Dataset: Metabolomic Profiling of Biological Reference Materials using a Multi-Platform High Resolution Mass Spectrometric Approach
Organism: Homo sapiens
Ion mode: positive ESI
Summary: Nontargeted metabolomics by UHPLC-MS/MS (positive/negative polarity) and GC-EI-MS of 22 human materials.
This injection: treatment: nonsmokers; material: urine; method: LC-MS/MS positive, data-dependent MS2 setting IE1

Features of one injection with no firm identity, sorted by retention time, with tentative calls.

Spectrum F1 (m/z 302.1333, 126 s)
86.060:27[C4H8NO+] 126.055:19[C6H8NO2+] 132.065:17[C5H10NO3+] 143.082:100[C6H11N2O2+] 171.076:99[C7H11N2O3+] 245.113:19[C10H17N2O5+ (C2H3NO lost)] 302.133:16[C12H20N3O6+ precursor]
Call: Likely NCC(=O)N1CC(O)CC1C(=O)N1CC(O)CC1C(=O)O or a close isomer (C12H19N3O6, [M+H]+).
Structure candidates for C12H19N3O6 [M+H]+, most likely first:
- NCC(=O)N1CC(O)CC1C(=O)N1CC(O)CC1C(=O)O, p=0.72
- NCC(=O)N1CC(O)CC1C(=O)N1CCC(O)C1C(=O)O, p=0.03
- something else, p=0.25

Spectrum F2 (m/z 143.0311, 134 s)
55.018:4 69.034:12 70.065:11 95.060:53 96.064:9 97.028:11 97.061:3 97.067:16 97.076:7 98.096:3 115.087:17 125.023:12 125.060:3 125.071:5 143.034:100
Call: No confident match or formula.

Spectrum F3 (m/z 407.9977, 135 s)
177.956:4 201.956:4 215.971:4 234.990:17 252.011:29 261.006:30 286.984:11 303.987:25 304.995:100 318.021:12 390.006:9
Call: Ranked ion formulas (unconfirmed): C11H10N3O12S+ (95% of fragment height).

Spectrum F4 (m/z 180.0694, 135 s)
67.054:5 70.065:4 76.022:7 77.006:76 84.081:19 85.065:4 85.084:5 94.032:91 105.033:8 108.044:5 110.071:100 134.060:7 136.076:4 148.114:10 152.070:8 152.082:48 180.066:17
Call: Small ions: 84.081 C5H10N+. Often a marker: 84.081 (lysine or pipecolate immonium); isomers are possible.

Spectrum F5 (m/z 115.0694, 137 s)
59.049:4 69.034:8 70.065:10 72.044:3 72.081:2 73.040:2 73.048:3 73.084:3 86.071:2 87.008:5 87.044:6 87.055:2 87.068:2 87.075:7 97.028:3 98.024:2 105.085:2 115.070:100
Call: Ion formula C4H8N3O+; adduct and structure open. The selected precursor is its M+1 isotope peak.

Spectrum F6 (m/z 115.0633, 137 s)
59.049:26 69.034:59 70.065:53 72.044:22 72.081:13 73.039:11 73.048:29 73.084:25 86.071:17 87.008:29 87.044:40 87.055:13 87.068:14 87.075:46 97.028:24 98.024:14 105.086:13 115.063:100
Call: Neutral losses: CO to 87.068. Small ions: 87.055 C3H7N2O+, 87.044 C4H7O2+, 72.044 C3H6NO+, 70.065 C4H8N+, 69.034 C4H5O+, 59.049 C3H7O+. Often a marker: 70.065 (proline immonium); isomers are possible.

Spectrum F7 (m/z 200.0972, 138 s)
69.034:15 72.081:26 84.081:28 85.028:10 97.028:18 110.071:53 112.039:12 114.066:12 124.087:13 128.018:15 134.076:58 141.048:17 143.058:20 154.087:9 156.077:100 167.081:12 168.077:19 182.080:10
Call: Small ions: 124.087 C6H10N3+, 110.071 C5H8N3+. Often a marker: 110.071 (histidine immonium); isomers are possible.

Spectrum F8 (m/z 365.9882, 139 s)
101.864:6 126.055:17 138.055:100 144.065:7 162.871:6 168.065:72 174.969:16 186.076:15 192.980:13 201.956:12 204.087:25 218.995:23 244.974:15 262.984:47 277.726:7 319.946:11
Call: Neutral losses: C2H6O to 319.946. Small ions: 144.065 C6H10NO3+, 138.055 C7H8NO2+, 126.055 C6H8NO2+.
